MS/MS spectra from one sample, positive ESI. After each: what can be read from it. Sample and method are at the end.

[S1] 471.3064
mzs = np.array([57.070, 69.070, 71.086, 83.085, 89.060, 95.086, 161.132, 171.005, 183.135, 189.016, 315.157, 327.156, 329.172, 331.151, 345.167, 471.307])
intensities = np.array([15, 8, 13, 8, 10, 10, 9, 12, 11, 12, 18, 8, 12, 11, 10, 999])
label = ["C4H9+", "C5H9+", "C5H11+", "C6H11+", "", "C7H11+", "C12H17+", "", "C9H20NaO2+", "C8H6NaO4+", "C17H24NaO4+", "C18H24NaO4+", "C18H26NaO4+", "C17H24NaO5+", "C18H26NaO5+", "C27H44NaO5+ precursor"]
What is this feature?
Ion C27H44NaO5+, likely [M+Na]+ of C27H44O5; structure open. A better scan would help confirm this. Estimated probability 0.79. Retention 8.3 min.

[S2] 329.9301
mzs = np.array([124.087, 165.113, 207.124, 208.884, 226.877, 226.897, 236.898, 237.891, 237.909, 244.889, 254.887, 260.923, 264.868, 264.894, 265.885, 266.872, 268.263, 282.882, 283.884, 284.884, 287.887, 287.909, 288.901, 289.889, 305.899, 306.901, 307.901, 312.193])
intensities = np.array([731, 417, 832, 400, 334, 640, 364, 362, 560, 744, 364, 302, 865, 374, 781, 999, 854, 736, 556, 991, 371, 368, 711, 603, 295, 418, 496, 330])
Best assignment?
Reads as inorganic or metal-containing ion. Estimated probability 0.80. Retention 12.2 min.

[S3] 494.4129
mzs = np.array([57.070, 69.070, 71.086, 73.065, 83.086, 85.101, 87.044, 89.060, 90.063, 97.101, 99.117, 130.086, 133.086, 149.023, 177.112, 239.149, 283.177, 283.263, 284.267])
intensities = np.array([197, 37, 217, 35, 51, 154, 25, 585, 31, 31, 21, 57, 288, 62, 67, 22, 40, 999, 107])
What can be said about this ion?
Ion C27H57O7+, likely [M+H]+ of C27H56O7; structure open. The selected precursor is its M+1 isotope peak. Estimated probability 0.78. Retention 8.4 min.

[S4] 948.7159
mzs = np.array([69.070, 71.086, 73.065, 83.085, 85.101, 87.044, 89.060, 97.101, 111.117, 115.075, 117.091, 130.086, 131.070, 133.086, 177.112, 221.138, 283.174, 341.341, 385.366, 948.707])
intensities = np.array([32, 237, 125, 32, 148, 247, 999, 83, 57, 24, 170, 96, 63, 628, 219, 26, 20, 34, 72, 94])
label = ["", "C5H11+", "C4H9O+", "", "C6H13+", "C4H7O2+", "C4H9O2+", "C7H13+", "C8H15+", "", "C6H13O2+", "", "C6H11O3+", "C6H13O3+", "C8H17O4+", "", "", "", "C24H49O3+", "C48H102NO16+ precursor"]
Annotation?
Ion C48H102NO16+, likely [M+NH4]+ of C48H98O16; structure open. Estimated probability 0.87. Retention 9.2 min.
Candidates for C48H98O16 [M+NH4]+, with the chance of each: 0.48 CCCCCCCCCCCCCCCCCCOCCOCCOCCOCCOCCOCCOCCOCCOCCOCCOCCOCCOCCOCCOCCO; 0.52 something else

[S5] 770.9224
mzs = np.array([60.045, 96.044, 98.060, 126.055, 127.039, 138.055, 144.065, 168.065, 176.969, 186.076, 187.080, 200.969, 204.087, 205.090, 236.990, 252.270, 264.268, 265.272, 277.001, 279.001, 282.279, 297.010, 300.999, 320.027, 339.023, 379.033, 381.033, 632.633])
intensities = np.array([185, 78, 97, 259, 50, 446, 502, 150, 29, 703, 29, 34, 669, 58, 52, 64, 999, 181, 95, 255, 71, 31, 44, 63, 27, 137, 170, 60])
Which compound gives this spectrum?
By mass alone: 168.065 C8H10NO3+, 144.065 C6H10NO3+, 138.055 C7H8NO2+, 127.039 C6H7O3+, 126.055 C6H8NO2+, 98.060 C5H8NO+, 96.044 C5H6NO+, 60.045 C2H6NO+. Retention 12.2 min.

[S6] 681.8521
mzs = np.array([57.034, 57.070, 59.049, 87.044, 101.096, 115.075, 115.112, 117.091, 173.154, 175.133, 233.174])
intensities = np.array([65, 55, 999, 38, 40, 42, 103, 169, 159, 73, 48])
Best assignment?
By mass alone: 173.154 C10H21O2+, 117.091 C6H13O2+, 115.112 C7H15O+, 59.049 C3H7O+, 57.070 C4H9+, 57.034 C3H5O+. Retention 10.8 min.

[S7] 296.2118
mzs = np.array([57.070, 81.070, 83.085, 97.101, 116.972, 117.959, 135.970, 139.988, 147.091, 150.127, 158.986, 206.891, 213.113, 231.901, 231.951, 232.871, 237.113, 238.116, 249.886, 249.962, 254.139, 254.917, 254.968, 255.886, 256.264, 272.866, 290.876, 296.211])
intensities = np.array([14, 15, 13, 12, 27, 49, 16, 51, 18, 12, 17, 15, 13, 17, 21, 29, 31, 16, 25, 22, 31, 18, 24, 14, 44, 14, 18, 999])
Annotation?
By mass alone: 150.127 C10H16N+, 147.091 C9H11N2+, 97.101 C7H13+, 83.085 C6H11+, 81.070 C6H9+, 57.070 C4H9+. Retention 12.1 min.

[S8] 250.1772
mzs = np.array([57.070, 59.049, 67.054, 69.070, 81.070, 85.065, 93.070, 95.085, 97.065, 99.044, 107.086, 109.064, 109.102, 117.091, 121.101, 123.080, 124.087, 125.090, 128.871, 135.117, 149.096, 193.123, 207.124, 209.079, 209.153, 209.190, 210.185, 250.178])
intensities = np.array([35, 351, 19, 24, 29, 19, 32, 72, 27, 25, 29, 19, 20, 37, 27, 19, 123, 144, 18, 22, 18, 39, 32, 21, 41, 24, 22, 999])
label = ["C4H9+", "C3H7O+", "C5H7+", "C5H9+", "C6H9+", "C5H9O+", "C7H9+", "C7H11+", "C6H9O+", "C5H7O2+", "C8H11+", "C7H9O+", "C8H13+", "C6H13O2+", "C9H13+", "C8H11O+", "", "", "", "C10H15+", "C10H13O+", "", "", "", "C13H21O2+ loss of H4NNa", "", "C13H24NO+ loss of HNaO", "C13H25NNaO2+ precursor"]
Annotation?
Tentative composition C13H25NNaO2+. This ion alone may not settle the call. Estimated probability 0.89. Retention 9.4 min.

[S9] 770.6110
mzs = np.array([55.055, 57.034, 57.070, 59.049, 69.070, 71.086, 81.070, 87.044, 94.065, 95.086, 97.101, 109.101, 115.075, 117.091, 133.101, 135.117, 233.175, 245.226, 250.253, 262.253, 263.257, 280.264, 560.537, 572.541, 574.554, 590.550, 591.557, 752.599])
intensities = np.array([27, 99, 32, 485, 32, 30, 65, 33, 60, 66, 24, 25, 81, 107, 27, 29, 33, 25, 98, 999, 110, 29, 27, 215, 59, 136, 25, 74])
label = ["", "C3H5O+", "", "C3H7O+", "", "", "C6H9+", "", "C6H8N+", "C7H11+", "", "", "C6H11O2+", "C6H13O2+", "", "", "", "", "C17H32N+", "C18H32N+", "", "", "", "C38H70NO2+", "C38H72NO2+", "C38H72NO3+", "", ""]
Identity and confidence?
Ion C44H84NO9+, likely [M+H]+ of C44H83NO9; structure open. Estimated probability 0.81. Retention 10.6 min.

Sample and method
Source given for the study: built environment
Acquired on: Q Exactive
Extract: 50% ethanol
Material: cloth surface swab
Surface location: floor_lab
Setting: research building
Method: C18 positive ESI Q Exactive Plus
Study: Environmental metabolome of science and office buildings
